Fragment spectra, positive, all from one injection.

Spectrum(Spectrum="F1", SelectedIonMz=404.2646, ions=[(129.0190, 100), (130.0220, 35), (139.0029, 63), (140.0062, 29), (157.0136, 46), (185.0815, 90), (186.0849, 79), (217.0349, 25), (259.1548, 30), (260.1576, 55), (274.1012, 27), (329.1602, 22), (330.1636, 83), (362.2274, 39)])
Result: By mass alone: 129.0190 C5H5O4+. RT = 1.5 min

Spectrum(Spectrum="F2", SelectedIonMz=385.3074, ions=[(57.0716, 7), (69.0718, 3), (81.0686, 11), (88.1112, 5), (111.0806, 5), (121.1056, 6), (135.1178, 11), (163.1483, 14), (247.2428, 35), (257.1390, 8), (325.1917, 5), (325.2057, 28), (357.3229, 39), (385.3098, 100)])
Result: By mass alone: 163.1483 C12H19+, 135.1178 C10H15+. RT = 2.5 min

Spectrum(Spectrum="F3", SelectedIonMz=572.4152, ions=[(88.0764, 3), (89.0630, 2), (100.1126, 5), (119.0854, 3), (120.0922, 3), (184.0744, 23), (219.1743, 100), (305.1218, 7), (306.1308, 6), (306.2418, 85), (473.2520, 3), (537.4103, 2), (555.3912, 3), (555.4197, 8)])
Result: By mass alone: 100.1126 C6H14N+. RT = 1.1 min

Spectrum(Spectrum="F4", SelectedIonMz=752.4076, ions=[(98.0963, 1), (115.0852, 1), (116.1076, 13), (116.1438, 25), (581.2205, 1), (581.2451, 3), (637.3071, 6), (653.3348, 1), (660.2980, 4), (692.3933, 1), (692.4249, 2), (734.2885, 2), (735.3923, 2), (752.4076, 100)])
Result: By mass alone: 116.1438 C7H18N+, 116.1076 C6H14NO+. RT = 2.6 min

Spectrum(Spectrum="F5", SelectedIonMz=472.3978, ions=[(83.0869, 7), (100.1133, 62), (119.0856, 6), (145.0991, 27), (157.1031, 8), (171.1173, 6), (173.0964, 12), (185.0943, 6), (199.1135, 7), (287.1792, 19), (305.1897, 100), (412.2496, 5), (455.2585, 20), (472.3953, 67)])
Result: By mass alone: 171.1173 C13H15+, 119.0856 C9H11+. RT = 2.8 min

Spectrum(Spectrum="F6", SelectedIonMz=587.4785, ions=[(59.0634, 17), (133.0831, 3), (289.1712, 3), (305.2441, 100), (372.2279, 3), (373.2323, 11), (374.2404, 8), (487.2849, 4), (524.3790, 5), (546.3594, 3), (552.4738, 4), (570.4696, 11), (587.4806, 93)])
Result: Candidate ion formulas, none certain: C36H63N2O4+ 0.11. RT = 2.4 min

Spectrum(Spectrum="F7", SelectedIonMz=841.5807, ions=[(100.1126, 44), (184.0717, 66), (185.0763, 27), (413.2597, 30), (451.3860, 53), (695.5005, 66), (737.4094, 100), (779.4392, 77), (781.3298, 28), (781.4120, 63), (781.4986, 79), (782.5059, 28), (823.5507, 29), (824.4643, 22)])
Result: Precursor loses C3H9N to 782.5059. By mass alone: 100.1126 C6H14N+. RT = 4.4 min

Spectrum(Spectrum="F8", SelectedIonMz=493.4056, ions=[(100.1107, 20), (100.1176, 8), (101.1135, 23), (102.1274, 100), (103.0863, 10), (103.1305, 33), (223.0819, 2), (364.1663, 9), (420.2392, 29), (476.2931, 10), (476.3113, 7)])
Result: By mass alone: 103.0863 C4H11N2O+, 102.1274 C6H16N+. RT = 4.0 min

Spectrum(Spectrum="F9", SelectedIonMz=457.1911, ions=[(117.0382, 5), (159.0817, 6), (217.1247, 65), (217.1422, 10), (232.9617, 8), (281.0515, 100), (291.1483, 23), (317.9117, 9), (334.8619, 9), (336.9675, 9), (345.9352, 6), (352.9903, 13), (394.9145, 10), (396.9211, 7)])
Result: Reads as siloxane background ion. This scan alone may not settle the call. RT = 2.7 min

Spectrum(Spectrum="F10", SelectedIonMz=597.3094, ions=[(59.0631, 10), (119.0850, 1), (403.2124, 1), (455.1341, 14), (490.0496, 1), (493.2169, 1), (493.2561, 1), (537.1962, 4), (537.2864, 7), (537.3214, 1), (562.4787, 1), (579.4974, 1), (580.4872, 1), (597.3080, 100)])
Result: Precursor loses C2H4O2 to 537.2864. By mass alone: 119.0850 C9H11+. RT = 2.9 min

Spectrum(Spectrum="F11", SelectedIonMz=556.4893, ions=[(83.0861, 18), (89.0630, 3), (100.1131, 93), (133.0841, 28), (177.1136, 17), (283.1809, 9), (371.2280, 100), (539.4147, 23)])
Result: By mass alone: 100.1131 C6H14N+, 83.0861 C6H11+. RT = 5.5 min

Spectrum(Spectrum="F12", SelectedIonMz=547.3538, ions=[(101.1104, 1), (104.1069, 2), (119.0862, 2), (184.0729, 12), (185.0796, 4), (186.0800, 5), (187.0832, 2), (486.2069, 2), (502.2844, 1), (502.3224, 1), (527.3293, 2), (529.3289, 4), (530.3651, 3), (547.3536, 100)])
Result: By mass alone: 119.0862 C9H11+, 104.1069 C5H14NO+. Commonly read as 104.1069 (choline), though other structures fit. RT = 1.3 min

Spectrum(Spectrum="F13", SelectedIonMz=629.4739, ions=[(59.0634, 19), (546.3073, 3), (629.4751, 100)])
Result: Ion formula C34H65N2O8+; adduct and structure open. This ion alone may not settle the call. RT = 3.5 min

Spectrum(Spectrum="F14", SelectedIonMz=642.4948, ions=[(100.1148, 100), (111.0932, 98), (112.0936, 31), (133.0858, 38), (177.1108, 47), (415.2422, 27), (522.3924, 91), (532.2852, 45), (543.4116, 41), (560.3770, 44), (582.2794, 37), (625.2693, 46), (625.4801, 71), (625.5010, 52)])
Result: Unknown. RT = 2.7 min

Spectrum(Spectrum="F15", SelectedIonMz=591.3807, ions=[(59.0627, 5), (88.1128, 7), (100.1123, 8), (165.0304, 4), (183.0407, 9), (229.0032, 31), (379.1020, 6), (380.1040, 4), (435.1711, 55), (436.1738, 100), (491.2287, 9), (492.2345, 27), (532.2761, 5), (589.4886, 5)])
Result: By mass alone: 100.1123 C6H14N+, 88.1128 C5H14N+. RT = 2.0 min

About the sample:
Species: Homo sapiens
Run details: material: plasma; clinical group: scleroderma with PAH; method: reversed-phase LC-MS, positive mode, QTOF; treatment: peak exercise
Title: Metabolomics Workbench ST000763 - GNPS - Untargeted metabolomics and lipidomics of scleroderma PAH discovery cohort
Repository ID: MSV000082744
